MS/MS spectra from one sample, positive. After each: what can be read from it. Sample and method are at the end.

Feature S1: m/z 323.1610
124.0760 ... 232 C7H10NO+, 125.0792 ... 19, 136.0761 ... 79 C8H10NO+, 138.0917 ... 12,
164.0706 ... 1000 C9H10NO2+, 165.0741 ... 98, 182.0816 ... 853 C9H12NO3+, 183.0849 ... 90
Best ion formula, uncertain: C16H23N2O5+. It comes off at 2.7 min.

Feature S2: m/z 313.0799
60.0813 ... 65, 67.0547 ... 62 C5H7+, 70.0656 ... 127 C4H8N+, 72.0812 ... 70 C4H10N+,
81.0702 ... 56 C6H9+, 84.0811 ... 56 C5H10N+, 85.0286 ... 576 C4H5O2+, 86.0319 ... 48,
86.0967 ... 141, 89.0599 ... 91 C4H9O2+, 95.0856 ... 62 C7H11+, 102.0679 ... 44,
105.0700 ... 94 C8H9+, 109.1015 ... 44, 110.0604 ... 99 C6H8NO+, 112.1124 ... 101,
120.0812 ... 158 C8H10N+, 123.1174 ... 41, 127.0007 ... 74 C3H4NaO4+, 127.0870 ... 58 C6H11N2O+,
130.0655 ... 43 C9H8N+, 144.1025 ... 47, 160.1335 ... 57, 166.0866 ... 46 C9H12NO2+,
181.0740 ... 237 C10H10N2Na+, 186.1494 ... 46, 202.1078 ... 49, 205.7889 ... 42,
207.1546 ... 80, 223.0536 ... 66, 227.0793 ... 75 C11H12N2NaO2+, 248.9011 ... 57,
267.1752 ... 65, 269.0899 ... 1000 C13H14N2NaO3+, 270.0933 ... 159, 313.0798 ... 364 C14H14N2NaO5+ (precursor)
Best ion formula, uncertain: C14H14N2NaO5+. It comes off at 2.8 min.
Ranked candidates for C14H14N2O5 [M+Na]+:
  Malonyltryptophan, O=C(O)CC(=O)NC(Cc1c[nH]c2ccccc12)C(=O)O, p=0.15
  other, p=0.85

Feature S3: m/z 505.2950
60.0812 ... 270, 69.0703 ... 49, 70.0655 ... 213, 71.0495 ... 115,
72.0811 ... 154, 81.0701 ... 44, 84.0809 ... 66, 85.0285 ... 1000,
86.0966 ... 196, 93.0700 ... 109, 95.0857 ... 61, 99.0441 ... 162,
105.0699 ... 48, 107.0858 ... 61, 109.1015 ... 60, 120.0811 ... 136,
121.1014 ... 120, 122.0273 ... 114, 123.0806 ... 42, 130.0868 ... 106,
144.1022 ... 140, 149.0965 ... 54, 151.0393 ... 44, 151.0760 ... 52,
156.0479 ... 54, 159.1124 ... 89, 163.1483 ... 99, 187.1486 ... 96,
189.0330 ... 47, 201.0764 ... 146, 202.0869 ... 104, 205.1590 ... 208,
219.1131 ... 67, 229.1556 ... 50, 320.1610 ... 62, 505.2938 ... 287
By mass alone: 163.1483 C12H19+, 151.0760 C9H11O2+, 149.0965 C10H13O+, 144.1022 C7H14NO2+, 130.0868 C6H12NO2+, 121.1014 C9H13+, 120.0811 C8H10N+, 109.1015 C8H13+, 107.0858 C8H11+, 99.0441 C5H7O2+, 95.0857 C7H11+, 93.0700 C7H9+, 86.0966 C5H12N+, 85.0285 C4H5O2+, 84.0809 C5H10N+, 72.0811 C4H10N+, 71.0495 C4H7O+, 70.0655 C4H8N+, 60.0812 C3H10N+. Possible markers: 86.0966 (leucine or isoleucine immonium), 85.0285 (the acylcarnitine marker), 70.0655 (proline immonium). No formula scored well. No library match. It comes off at 3.0 min.

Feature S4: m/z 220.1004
56.0500 ... 343 C3H6N+, 57.0533 ... 10, 61.0111 ... 225 C2H5S+, 90.9767 ... 29,
91.8885 ... 11, 98.0601 ... 485 C5H8NO+, 99.0634 ... 30, 102.0551 ... 73 C4H8NO2+,
104.0529 ... 1000 C4H10NS+, 105.0562 ... 51, 106.0488 ... 27, 130.0866 ... 12,
144.0659 ... 211 C6H10NO3+, 145.0689 ... 13, 146.0637 ... 385 C6H12NOS+, 147.0672 ... 34,
161.0636 ... 79 C7H13O2S+, 172.0970 ... 506 C8H14NO3+, 173.1005 ... 53, 174.0587 ... 64 C7H12NO2S+,
178.0900 ... 142 C7H16NO2S+
Tentatively ethyl 2-acetamido-4-methylsulfanylbutanoate, CCOC(=O)C(CCSC)NC(C)=O (C9H17NO3S, [M+H]+). Likely class: Carboxylic acids and derivatives. It comes off at 2.9 min.
Ranked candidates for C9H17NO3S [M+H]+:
  ethyl 2-acetamido-4-methylsulfanylbutanoate, CCOC(=O)C(CCSC)NC(C)=O, p=0.70
  other, p=0.30

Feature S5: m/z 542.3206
70.0654 ... 713 C4H8N+, 72.0810 ... 77 C4H10N+, 73.9563 ... 36, 84.0811 ... 65 C5H10N+,
85.8768 ... 41, 86.0965 ... 384 C5H12N+, 91.8887 ... 86, 105.0906 ... 40,
116.0708 ... 72 C5H10NO2+, 120.0811 ... 64 C8H10N+, 173.0925 ... 116 C7H13N2O3+, 183.0769 ... 83 C8H11N2O3+,
183.1496 ... 67 C10H19N2O+, 184.0897 ... 46, 201.0878 ... 168 C8H13N2O4+, 208.9930 ... 46,
229.1548 ... 1000 C11H21N2O3+, 230.1579 ... 146, 252.7760 ... 45, 277.6932 ... 44,
315.2492 ... 49, 401.3864 ... 48
Ion C25H44N5O8+, likely [M+H]+ of C25H43N5O8; structure open. It comes off at 2.9 min.

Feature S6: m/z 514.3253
56.0499 ... 10, 70.0655 ... 306 C4H8N+, 70.8998 ... 10, 71.0688 ... 16,
72.0811 ... 32, 84.0809 ... 21, 86.0965 ... 395 C5H12N+, 87.0999 ... 13,
106.0130 ... 11, 116.0708 ... 11, 136.0762 ... 12, 147.0444 ... 29,
163.0392 ... 15, 183.1496 ... 19, 187.1082 ... 1000 C8H15N2O3+, 187.1447 ... 24,
188.1115 ... 115, 197.1289 ... 109 C10H17N2O2+, 198.1329 ... 16, 211.1444 ... 13,
215.1393 ... 30, 229.1549 ... 23, 300.1918 ... 73 C14H26N3O4+, 310.2122 ... 66 C16H28N3O3+,
311.2164 ... 15, 353.1754 ... 12, 453.8007 ... 10, 498.1332 ... 12
Best ion formula, uncertain: C24H44N5O7+. It comes off at 2.7 min.

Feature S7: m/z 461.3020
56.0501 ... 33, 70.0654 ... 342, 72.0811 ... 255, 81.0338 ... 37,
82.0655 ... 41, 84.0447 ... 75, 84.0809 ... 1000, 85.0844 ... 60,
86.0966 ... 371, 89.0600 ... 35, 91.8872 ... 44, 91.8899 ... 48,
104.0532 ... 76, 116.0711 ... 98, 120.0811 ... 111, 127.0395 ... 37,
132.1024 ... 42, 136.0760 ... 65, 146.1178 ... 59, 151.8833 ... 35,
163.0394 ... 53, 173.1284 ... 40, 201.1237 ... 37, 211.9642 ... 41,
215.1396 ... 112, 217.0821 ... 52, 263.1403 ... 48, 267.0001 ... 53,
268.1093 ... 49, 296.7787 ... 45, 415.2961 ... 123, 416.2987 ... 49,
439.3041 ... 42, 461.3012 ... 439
Losses from the precursor: CH2O2 to 415.2961. Formula candidates: C26H41N2O5+ 0.70. If right, neutral C26H40N2O5, [M+H]+. If C26H41N2O5+: assigned ions: 415.2961 C25H39N2O3+, 263.1403 C14H19N2O3+, 217.0821 C8H13N2O5+, 215.1396 C10H19N2O3+, 173.1284 C8H17N2O2+, 163.0394 C9H7O3+, 146.1178 C7H16NO2+, 136.0760 C8H10NO+, 132.1024 C6H14NO2+, 120.0811 C8H10N+, 116.0711 C5H10NO2+, 86.0966 C5H12N+, 84.0809 C5H10N+, 84.0447 C4H6NO+, 82.0655 C5H8N+, 72.0811 C4H10N+, 70.0654 C4H8N+. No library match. It comes off at 2.8 min.

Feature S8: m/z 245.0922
70.0654 ... 55 C4H8N+, 72.0811 ... 30, 81.0701 ... 21, 86.0966 ... 180,
88.0394 ... 27, 101.0600 ... 26, 109.0651 ... 62 C7H9O+, 118.0653 ... 21,
120.0810 ... 62 C8H10N+, 123.0807 ... 24, 124.0874 ... 50, 125.0963 ... 19,
130.0655 ... 288 C9H8N+, 132.0812 ... 112 C9H10N+, 142.1230 ... 26, 144.0811 ... 24,
146.0604 ... 167 C9H8NO+, 147.1172 ... 29, 151.1119 ... 18, 158.0842 ... 20,
159.0918 ... 1000 C10H11N2+, 160.0759 ... 50 C10H10NO+, 160.0953 ... 29, 169.0862 ... 60,
170.0602 ... 102 C11H8NO+, 184.0762 ... 83 C12H10NO+, 185.0714 ... 100 C11H9N2O+, 187.0872 ... 127 C11H11N2O+,
188.0711 ... 771 C11H10NO2+, 200.0714 ... 23, 201.1028 ... 612 C12H13N2O+, 205.0975 ... 144,
211.1333 ... 31, 227.0816 ... 130 C13H11N2O2+, 229.0974 ... 55, 245.0921 ... 55 C13H13N2O3+ (precursor)
Best ion formula, uncertain: C13H13N2O3+. This spectrum alone may not be enough to confirm it. It comes off at 2.8 min.

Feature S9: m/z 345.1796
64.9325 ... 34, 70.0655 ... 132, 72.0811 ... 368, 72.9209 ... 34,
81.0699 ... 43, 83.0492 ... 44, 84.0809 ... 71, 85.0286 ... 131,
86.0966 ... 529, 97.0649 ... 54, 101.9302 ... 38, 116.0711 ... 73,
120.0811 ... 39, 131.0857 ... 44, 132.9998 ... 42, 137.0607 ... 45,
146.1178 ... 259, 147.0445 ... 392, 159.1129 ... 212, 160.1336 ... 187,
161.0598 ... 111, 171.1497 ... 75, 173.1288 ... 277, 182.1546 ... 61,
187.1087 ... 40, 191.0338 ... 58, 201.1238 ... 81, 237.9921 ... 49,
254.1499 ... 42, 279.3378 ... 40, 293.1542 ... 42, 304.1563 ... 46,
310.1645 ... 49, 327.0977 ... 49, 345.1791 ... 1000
By mass alone: 173.1288 C8H17N2O2+, 171.1497 C9H19N2O+, 160.1336 C8H18NO2+, 159.1129 C7H15N2O2+, 146.1178 C7H16NO2+, 131.0857 C10H11+, 120.0811 C8H10N+, 116.0711 C5H10NO2+, 97.0649 C6H9O+, 86.0966 C5H12N+, 85.0286 C4H5O2+, 84.0809 C5H10N+, 83.0492 C5H7O+, 81.0699 C6H9+, 72.0811 C4H10N+, 70.0655 C4H8N+. Possible markers: 86.0966 (leucine or isoleucine immonium), 70.0655 (proline immonium). No formula scored well. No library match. It comes off at 3.0 min.

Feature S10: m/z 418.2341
70.0654 ... 88 C4H8N+, 72.0810 ... 46 C4H10N+, 84.0809 ... 32, 85.0285 ... 17,
86.0965 ... 148 C5H12N+, 89.1074 ... 16, 104.0531 ... 14, 116.0709 ... 25,
120.0810 ... 32, 130.0864 ... 15, 131.0858 ... 14, 142.1230 ... 41 C8H16NO+,
146.0603 ... 17, 148.0759 ... 17, 148.1122 ... 14, 151.0389 ... 19,
152.1070 ... 17, 159.0918 ... 32, 166.0862 ... 56 C9H12NO2+, 177.0544 ... 15,
187.1444 ... 97 C9H19N2O2+, 188.0710 ... 158 C11H10NO2+, 193.0978 ... 38, 205.0973 ... 107 C11H13N2O2+,
215.1388 ... 59 C10H19N2O3+, 257.1288 ... 24, 260.1393 ... 15, 275.1387 ... 39,
276.1465 ... 31, 293.1495 ... 197 C15H21N2O4+, 294.1575 ... 1000 C15H22N2O4+•, 295.1610 ... 185,
299.1395 ... 22, 306.1447 ... 33, 400.1887 ... 14, 418.2338 ... 618 C22H32N3O5+ (precursor)
Best ion formula, uncertain: C22H32N3O5+. This spectrum alone may not be enough to confirm it. It comes off at 2.9 min.

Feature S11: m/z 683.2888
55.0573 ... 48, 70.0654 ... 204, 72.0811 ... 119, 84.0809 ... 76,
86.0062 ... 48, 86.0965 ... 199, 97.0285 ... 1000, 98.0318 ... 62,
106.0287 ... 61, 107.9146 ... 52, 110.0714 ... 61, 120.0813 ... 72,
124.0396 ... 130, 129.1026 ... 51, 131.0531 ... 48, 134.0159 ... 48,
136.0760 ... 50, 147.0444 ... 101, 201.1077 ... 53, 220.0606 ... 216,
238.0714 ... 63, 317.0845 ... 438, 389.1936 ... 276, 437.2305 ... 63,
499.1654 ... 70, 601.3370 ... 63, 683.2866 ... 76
By mass alone: 129.1026 C6H13N2O+, 124.0396 C6H6NO2+, 120.0813 C8H10N+, 110.0714 C5H8N3+, 97.0285 C5H5O2+, 86.0965 C5H12N+, 84.0809 C5H10N+, 72.0811 C4H10N+, 70.0654 C4H8N+. Possible markers: 86.0965 (leucine or isoleucine immonium), 70.0654 (proline immonium). No formula scored well. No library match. It comes off at 2.8 min.

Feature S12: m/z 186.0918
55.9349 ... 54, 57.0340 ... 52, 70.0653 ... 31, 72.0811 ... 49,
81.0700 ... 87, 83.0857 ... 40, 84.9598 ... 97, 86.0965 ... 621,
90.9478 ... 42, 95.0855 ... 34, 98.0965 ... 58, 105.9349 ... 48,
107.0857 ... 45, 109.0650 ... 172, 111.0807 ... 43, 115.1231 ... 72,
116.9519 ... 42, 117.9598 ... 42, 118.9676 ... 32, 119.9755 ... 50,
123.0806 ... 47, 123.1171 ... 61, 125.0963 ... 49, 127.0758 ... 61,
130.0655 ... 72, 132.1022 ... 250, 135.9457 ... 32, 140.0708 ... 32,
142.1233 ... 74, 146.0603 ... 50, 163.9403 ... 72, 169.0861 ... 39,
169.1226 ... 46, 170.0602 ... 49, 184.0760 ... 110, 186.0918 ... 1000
Ion formula C12H12NO+; adduct and structure open. May be an in-source fragment. It comes off at 2.8 min.

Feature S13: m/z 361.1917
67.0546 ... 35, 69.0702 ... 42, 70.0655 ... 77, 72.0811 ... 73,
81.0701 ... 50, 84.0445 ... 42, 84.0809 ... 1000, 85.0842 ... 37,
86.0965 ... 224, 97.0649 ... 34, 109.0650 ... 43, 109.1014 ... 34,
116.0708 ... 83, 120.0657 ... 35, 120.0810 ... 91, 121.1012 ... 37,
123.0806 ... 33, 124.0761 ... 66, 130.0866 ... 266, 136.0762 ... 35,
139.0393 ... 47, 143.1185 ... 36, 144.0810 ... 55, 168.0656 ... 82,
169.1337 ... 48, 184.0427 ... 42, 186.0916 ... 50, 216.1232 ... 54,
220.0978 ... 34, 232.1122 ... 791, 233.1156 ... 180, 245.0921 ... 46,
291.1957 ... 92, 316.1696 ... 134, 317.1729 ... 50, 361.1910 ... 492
Losses from the precursor: CH3NO to 316.1696. By mass alone: 168.0656 C8H10NO3+, 144.0810 C10H10N+, 130.0866 C6H12NO2+, 124.0761 C7H10NO+, 120.0810 C8H10N+, 116.0708 C5H10NO2+, 86.0965 C5H12N+, 84.0809 C5H10N+, 81.0701 C6H9+, 72.0811 C4H10N+, 70.0655 C4H8N+. Possible markers: 86.0965 (leucine or isoleucine immonium), 84.0809 (lysine or pipecolate immonium). Formula candidates: C23H25N2O2+ 0.19. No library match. It comes off at 2.9 min.

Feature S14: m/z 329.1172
70.0655 ... 30, 72.0811 ... 156 C4H10N+, 84.0809 ... 29, 85.0284 ... 27,
86.0964 ... 91 C5H12N+, 111.0442 ... 19, 112.1124 ... 16, 115.0214 ... 30,
118.0863 ... 17, 124.0759 ... 43 C7H10NO+, 126.0553 ... 65 C6H8NO2+, 132.0423 ... 30,
136.0760 ... 49 C8H10NO+, 138.0554 ... 51 C7H8NO2+, 140.0709 ... 20, 146.1178 ... 29,
150.0551 ... 19, 156.0478 ... 46 C7H10NOS+, 165.0548 ... 19, 172.1326 ... 16,
184.0431 ... 1000 C8H10NO2S+, 185.0467 ... 74, 185.1288 ... 18, 186.0387 ... 25,
189.0915 ... 18, 191.0556 ... 49, 204.0632 ... 21, 240.1259 ... 17,
255.1188 ... 17, 265.1010 ... 18, 283.1111 ... 108 C13H19N2O3S+, 284.1151 ... 28,
311.1060 ... 33, 311.2021 ... 17, 324.6895 ... 17, 329.1169 ... 499 C14H21N2O5S+ (precursor)
Best ion formula, uncertain: C14H21N2O5S+. It comes off at 2.9 min.

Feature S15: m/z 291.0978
88.0394 ... 22, 118.0653 ... 23, 130.0654 ... 842 C9H8N+, 131.0687 ... 81,
132.0810 ... 74 C9H10N+, 144.0811 ... 23, 146.0603 ... 108 C9H8NO+, 156.0293 ... 25,
156.0809 ... 23, 159.0917 ... 678 C10H11N2+, 160.0758 ... 38, 160.0950 ... 81,
170.0602 ... 193 C11H8NO+, 171.0631 ... 22, 183.0921 ... 36, 184.0760 ... 217 C12H10NO+,
185.0714 ... 295 C11H9N2O+, 186.0747 ... 36, 187.0869 ... 70 C11H11N2O+, 188.0709 ... 489 C11H10NO2+,
189.0550 ... 54 C11H9O3+, 189.0743 ... 65, 199.0871 ... 23, 200.0711 ... 82 C12H10NO2+,
201.1027 ... 216 C12H13N2O+, 202.1062 ... 34, 227.0815 ... 728 C13H11N2O2+, 228.0850 ... 117,
229.0973 ... 31, 231.0764 ... 44 C12H11N2O3+, 245.0921 ... 1000 C13H13N2O3+, 246.0957 ... 157,
255.0764 ... 52 C14H11N2O3+, 273.0869 ... 111 C14H13N2O4+, 274.0907 ... 21, 291.0974 ... 19 C14H15N2O5+ (precursor)
Tentatively Malonyltryptophan, O=C(O)CC(=O)NC(Cc1c[nH]c2ccccc12)C(=O)O (C14H14N2O5, [M+H]+). Likely class: Carboxylic acids and derivatives. It comes off at 2.8 min.
Ranked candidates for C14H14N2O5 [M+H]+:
  Malonyltryptophan, O=C(O)CC(=O)NC(Cc1c[nH]c2ccccc12)C(=O)O, p=0.67
  other, p=0.33

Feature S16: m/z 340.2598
59.0496 ... 60 C3H7O+, 70.0654 ... 210 C4H8N+, 73.0288 ... 75 C3H5O2+, 81.0701 ... 100 C6H9+,
84.0808 ... 201 C5H10N+, 85.0285 ... 124 C4H5O2+, 86.0965 ... 176 C5H12N+, 89.0597 ... 207,
95.0855 ... 58 C7H11+, 98.0603 ... 77 C5H8NO+, 112.1121 ... 152 C7H14N+, 116.0706 ... 124 C5H10NO2+,
133.0862 ... 71, 137.0601 ... 88 C8H9O2+, 139.0390 ... 61 C7H7O3+, 164.0702 ... 53 C9H10NO2+,
169.1337 ... 93 C9H17N2O+, 183.1497 ... 98 C10H19N2O+, 188.0709 ... 66, 196.0612 ... 59,
207.0915 ... 138, 235.0979 ... 195, 254.1156 ... 54, 265.0859 ... 276,
279.1105 ... 187, 297.1122 ... 93, 304.2382 ... 76 C18H30N3O+, 305.2224 ... 410 C18H29N2O2+,
306.2250 ... 110, 312.8253 ... 65, 322.2491 ... 1000 C18H32N3O2+, 323.1006 ... 613,
323.2360 ... 65, 323.2521 ... 296, 324.1034 ... 101, 340.2595 ... 927 C18H34N3O3+ (precursor)
Ion C18H34N3O3+, likely [M+H]+ of C18H33N3O3; structure open. It comes off at 2.9 min.

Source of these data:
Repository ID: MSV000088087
